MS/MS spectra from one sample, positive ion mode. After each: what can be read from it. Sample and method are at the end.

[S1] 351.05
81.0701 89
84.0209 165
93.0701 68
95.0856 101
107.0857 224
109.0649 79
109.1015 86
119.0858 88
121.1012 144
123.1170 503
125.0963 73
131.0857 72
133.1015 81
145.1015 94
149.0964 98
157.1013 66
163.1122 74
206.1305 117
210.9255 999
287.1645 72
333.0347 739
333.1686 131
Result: Low-mass fragments fit 149.0964 C10H13O+, 145.1015 C11H13+, 133.1015 C10H13+, 131.0857 C10H11+, 125.0963 C8H13O+, 123.1170 C9H15+, 121.1012 C9H13+, 119.0858 C9H11+, 109.1015 C8H13+, 109.0649 C7H9O+, 107.0857 C8H11+, 95.0856 C7H11+, 93.0701 C7H9+, 81.0701 C6H9+. Retention time: 470 s.

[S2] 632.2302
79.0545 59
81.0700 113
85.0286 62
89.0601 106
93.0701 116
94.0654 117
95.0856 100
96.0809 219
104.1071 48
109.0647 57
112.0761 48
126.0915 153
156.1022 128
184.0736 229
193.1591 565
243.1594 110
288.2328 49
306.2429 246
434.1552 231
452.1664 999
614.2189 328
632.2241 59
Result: Low-mass fragments fit 156.1022 C8H14NO2+, 126.0915 C7H12NO+, 96.0809 C6H10N+, 95.0856 C7H11+, 94.0654 C6H8N+, 93.0701 C7H9+, 89.0601 C4H9O2+, 85.0286 C4H5O2+, 81.0700 C6H9+, 79.0545 C6H7+. Retention time: 472 s.

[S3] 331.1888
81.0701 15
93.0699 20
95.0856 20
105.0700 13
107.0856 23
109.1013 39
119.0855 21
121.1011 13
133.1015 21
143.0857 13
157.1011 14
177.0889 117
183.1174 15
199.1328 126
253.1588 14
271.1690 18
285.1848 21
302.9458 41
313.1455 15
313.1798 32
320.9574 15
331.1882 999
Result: Low-mass fragments fit 157.1011 C12H13+, 143.0857 C11H11+, 133.1015 C10H13+, 121.1011 C9H13+, 119.0855 C9H11+, 109.1013 C8H13+, 107.0856 C8H11+, 105.0700 C8H9+, 95.0856 C7H11+, 93.0699 C7H9+, 81.0701 C6H9+. Retention time: 473 s.

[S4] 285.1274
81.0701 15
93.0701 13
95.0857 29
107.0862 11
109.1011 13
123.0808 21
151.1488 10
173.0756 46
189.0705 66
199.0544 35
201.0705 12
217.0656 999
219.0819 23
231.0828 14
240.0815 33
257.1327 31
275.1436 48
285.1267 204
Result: No confident match or formula. Retention time: 473 s.

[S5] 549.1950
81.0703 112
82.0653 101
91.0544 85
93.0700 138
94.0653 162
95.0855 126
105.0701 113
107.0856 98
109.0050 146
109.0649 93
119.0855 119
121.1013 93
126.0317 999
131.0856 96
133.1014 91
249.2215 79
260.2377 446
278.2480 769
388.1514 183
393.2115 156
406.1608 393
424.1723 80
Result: Low-mass fragments fit 133.1014 C10H13+, 131.0856 C10H11+, 121.1013 C9H13+, 119.0855 C9H11+, 109.0649 C7H9O+, 107.0856 C8H11+, 105.0701 C8H9+, 95.0855 C7H11+, 94.0653 C6H8N+, 93.0700 C7H9+, 91.0544 C7H7+, 82.0653 C5H8N+, 81.0703 C6H9+. Retention time: 480 s.

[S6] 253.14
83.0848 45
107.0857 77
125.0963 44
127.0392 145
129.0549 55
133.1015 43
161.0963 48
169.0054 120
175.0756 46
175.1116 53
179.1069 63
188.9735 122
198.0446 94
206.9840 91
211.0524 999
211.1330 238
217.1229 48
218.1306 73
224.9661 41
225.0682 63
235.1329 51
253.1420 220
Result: Low-mass fragments fit 129.0549 C6H9O3+. Retention time: 480 s.

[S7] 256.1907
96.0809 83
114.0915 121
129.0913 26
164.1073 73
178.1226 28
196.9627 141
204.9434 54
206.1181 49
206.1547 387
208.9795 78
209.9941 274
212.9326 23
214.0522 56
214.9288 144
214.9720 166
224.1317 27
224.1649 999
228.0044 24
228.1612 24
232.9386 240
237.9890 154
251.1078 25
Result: Low-mass fragments fit 114.0915 C6H12NO+, 96.0809 C6H10N+. Retention time: 482 s.

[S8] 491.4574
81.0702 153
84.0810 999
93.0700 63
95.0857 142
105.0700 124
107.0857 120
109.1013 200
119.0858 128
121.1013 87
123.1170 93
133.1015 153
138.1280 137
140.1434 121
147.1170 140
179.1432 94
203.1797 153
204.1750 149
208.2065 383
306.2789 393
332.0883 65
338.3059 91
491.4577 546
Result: Low-mass fragments fit 147.1170 C11H15+, 140.1434 C9H18N+, 138.1280 C9H16N+, 133.1015 C10H13+, 123.1170 C9H15+, 121.1013 C9H13+, 119.0858 C9H11+, 109.1013 C8H13+, 107.0857 C8H11+, 105.0700 C8H9+, 95.0857 C7H11+, 93.0700 C7H9+, 84.0810 C5H10N+, 81.0702 C6H9+. Retention time: 488 s.

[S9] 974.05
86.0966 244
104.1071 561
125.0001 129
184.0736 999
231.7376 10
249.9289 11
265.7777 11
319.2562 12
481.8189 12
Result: Low-mass fragments fit 104.1071 C5H14NO+, 86.0966 C5H12N+. Retention time: 492 s.

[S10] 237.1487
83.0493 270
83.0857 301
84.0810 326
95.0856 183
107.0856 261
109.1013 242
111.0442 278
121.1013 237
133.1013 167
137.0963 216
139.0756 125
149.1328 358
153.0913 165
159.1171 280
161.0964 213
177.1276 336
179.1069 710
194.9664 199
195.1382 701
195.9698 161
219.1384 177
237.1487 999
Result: Low-mass fragments fit 159.1171 C12H15+, 149.1328 C11H17+, 137.0963 C9H13O+, 133.1013 C10H13+, 121.1013 C9H13+, 111.0442 C6H7O2+, 109.1013 C8H13+, 107.0856 C8H11+, 95.0856 C7H11+, 84.0810 C5H10N+, 83.0857 C6H11+, 83.0493 C5H7O+. Retention time: 496 s.

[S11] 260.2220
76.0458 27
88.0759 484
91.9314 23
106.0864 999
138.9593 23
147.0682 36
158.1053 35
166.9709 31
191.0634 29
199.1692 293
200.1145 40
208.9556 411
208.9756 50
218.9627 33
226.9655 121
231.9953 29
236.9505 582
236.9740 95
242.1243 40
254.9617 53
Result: Low-mass fragments fit 106.0864 C4H12NO2+, 88.0759 C4H10NO+. Retention time: 500 s.

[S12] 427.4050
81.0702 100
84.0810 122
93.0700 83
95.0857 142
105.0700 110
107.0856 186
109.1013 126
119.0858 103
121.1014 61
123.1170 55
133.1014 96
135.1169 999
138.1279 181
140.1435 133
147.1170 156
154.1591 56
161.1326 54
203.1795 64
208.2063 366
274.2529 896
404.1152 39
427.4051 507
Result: Low-mass fragments fit 161.1326 C12H17+, 154.1591 C10H20N+, 147.1170 C11H15+, 140.1435 C9H18N+, 138.1279 C9H16N+, 135.1169 C10H15+, 133.1014 C10H13+, 123.1170 C9H15+, 121.1014 C9H13+, 119.0858 C9H11+, 109.1013 C8H13+, 107.0856 C8H11+, 105.0700 C8H9+, 95.0857 C7H11+, 93.0700 C7H9+, 84.0810 C5H10N+, 81.0702 C6H9+. Retention time: 503 s.

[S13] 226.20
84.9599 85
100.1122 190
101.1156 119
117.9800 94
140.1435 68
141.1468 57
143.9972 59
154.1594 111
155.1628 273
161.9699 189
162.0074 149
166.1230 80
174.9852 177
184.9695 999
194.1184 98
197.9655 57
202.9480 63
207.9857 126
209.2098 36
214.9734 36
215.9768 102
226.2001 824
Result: Best ion formula, uncertain: C13H25N2O+. The selected precursor is its M+1 isotope peak. Retention time: 510 s.

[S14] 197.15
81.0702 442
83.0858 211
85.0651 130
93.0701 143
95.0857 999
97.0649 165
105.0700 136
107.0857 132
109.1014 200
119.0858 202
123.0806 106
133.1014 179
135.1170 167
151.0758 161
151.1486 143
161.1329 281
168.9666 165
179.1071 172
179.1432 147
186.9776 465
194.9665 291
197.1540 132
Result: No annotation. Retention time: 513 s.

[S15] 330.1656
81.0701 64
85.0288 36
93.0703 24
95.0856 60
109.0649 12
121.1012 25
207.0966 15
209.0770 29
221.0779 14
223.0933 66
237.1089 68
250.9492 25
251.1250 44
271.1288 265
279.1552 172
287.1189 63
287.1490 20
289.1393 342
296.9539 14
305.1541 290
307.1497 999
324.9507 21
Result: Low-mass fragments fit 95.0856 C7H11+, 81.0701 C6H9+. Retention time: 518 s.

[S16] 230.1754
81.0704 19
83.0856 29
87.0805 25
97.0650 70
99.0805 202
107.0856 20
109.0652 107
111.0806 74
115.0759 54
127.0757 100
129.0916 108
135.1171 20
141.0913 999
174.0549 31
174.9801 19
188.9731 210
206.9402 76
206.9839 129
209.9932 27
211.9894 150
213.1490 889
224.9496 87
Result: Low-mass fragments fit 141.0913 C8H13O2+, 129.0916 C7H13O2+, 127.0757 C7H11O2+, 115.0759 C6H11O2+, 111.0806 C7H11O+, 99.0805 C6H11O+, 97.0650 C6H9O+. Retention time: 518 s.

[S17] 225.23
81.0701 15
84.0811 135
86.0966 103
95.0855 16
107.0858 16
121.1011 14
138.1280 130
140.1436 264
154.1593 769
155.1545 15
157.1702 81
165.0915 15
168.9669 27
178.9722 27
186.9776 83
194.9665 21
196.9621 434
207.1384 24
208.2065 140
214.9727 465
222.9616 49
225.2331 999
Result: Not annotated. Retention time: 521 s.

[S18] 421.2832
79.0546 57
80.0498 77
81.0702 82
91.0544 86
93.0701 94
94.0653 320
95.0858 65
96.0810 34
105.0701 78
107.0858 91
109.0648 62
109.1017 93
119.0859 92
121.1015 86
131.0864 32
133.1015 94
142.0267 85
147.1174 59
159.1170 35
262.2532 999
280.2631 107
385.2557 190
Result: Low-mass fragments fit 147.1174 C11H15+, 133.1015 C10H13+, 121.1015 C9H13+, 119.0859 C9H11+, 109.1017 C8H13+, 107.0858 C8H11+, 105.0701 C8H9+, 95.0858 C7H11+, 94.0653 C6H8N+, 93.0701 C7H9+, 91.0544 C7H7+, 81.0702 C6H9+, 80.0498 C5H6N+, 79.0546 C6H7+. Retention time: 521 s.

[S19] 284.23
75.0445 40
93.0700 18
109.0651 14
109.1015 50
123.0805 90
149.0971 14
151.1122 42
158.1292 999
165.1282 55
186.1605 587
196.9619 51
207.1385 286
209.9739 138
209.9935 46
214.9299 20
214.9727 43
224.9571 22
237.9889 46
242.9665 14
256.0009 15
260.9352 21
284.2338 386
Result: Unassigned. Retention time: 522 s.

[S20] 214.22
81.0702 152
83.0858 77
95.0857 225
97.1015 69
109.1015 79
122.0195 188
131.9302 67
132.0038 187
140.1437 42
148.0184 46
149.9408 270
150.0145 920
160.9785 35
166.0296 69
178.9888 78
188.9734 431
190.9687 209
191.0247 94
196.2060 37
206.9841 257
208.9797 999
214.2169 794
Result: No confident match or formula. Retention time: 529 s.

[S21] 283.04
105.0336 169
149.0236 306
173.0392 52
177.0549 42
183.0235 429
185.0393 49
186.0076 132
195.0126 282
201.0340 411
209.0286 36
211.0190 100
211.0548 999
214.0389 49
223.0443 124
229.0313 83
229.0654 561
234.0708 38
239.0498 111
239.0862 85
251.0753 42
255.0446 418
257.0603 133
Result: Not annotated. Retention time: 536 s.

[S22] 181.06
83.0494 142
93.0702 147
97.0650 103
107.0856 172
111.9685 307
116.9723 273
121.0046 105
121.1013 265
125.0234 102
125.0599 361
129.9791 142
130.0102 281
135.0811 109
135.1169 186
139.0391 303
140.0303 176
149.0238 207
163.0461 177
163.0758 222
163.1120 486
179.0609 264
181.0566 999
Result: Low-mass fragments fit 139.0391 C7H7O3+, 125.0599 C7H9O2+, 125.0234 C6H5O3+, 97.0650 C6H9O+, 83.0494 C5H7O+. Retention time: 540 s.

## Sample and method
Study organism: Pseudonitzschia
Instrument: Q-Exactive
Preparation in this study: Solid phase extraction (PPL) of water, eluted with methanol; reverse phase C18 LC-MS, Q Exactive, positive electrospray.
Study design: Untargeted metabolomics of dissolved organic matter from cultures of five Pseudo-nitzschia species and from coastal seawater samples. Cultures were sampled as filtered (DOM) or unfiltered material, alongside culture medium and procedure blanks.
This injection: extract: unfiltered; material: coastal seawater dissolved organic matter; setting: coastal seawater site
Study: Pseudonitzschia Metabolomes
Keywords: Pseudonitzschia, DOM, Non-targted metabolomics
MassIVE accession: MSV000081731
